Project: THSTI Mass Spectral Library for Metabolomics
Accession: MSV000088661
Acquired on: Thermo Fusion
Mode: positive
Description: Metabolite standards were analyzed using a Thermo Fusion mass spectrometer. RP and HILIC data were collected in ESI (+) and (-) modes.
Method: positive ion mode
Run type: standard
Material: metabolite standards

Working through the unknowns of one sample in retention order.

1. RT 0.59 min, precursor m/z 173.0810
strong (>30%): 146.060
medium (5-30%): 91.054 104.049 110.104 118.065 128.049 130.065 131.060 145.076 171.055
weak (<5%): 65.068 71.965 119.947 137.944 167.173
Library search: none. Formula: undetermined. Small ions: 145.076 C9H9N2+, 131.060 C8H7N2+, 130.065 C9H8N+, 128.049 C9H6N+, 118.065 C8H8N+, 104.049 C7H6N+.

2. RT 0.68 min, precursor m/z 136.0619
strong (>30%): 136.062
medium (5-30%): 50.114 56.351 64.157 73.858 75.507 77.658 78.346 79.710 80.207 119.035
Ion formula C5H6N5+; adduct and structure open. This scan alone may not settle the call.

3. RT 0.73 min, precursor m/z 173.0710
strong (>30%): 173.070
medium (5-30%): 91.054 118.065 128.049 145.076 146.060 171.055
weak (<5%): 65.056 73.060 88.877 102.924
Ion formula C10H9N2O+; adduct and structure open.
Assigned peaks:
- 173.070: C10H9N2O+ precursor
- 146.060: C9H8NO+ loss of HCN
- 145.076: C9H9N2+ loss of CO
- 128.049: C9H6N+ loss of CH3NO
- 118.065: C8H8N+ loss of C2HNO
- 91.054: C7H7+ loss of C3H2N2O

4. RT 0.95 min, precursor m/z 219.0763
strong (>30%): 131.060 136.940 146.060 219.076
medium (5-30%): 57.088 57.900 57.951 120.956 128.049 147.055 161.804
Likely formula C11H10N2O3 ([M+H]+, ion C11H11N2O3+).
Assigned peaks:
- 219.076: C11H11N2O3+ precursor
- 147.055: C8H7N2O+ loss of C3H4O2
- 146.060: C9H8NO+ loss of C2H3NO2
- 131.060: C8H7N2+ loss of C3H4O3
- 128.049: C9H6N+ loss of C2H5NO3

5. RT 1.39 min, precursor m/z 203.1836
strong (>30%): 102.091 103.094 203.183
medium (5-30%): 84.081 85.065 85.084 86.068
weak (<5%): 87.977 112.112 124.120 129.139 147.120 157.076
Likely 4-Hydroxy-1-(2-hydroxyethyl)-2,2,6,6-tetramethylpiperidine, CC1(C)CC(O)CC(C)(C)N1CCO (C11H23NO2, [M+H]+). The selected precursor is its M+1 isotope peak.

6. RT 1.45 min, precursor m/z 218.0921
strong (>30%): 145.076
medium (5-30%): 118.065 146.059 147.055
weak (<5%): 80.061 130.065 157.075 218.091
Likely formula C11H11N3O2 ([M+H]+, ion C11H12N3O2+).
Assigned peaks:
- 218.091: C11H12N3O2+ precursor
- 157.075: C10H9N2+ loss of CH3NO2
- 147.055: C8H7N2O+ loss of C3H5NO
- 146.059: C9H8NO+ loss of C2H4N2O
- 145.076: C9H9N2+ loss of C2H3NO2
- 118.065: C8H8N+ loss of C3H4N2O2

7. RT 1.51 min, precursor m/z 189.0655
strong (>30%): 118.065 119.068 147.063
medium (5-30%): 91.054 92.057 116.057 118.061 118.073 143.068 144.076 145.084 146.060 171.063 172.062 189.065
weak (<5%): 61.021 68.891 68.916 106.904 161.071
Ion formula probably C10H9N2O2+. The call may need more than this one scan. Much of the strong signal is not assigned to this ion.

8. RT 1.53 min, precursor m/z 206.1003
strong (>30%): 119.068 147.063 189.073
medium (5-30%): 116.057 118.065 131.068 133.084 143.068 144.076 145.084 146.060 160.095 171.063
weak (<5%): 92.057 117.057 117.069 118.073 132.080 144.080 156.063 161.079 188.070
Ion formula C11H13N2O2+; adduct and structure open. The selected precursor is its M+1 isotope peak.
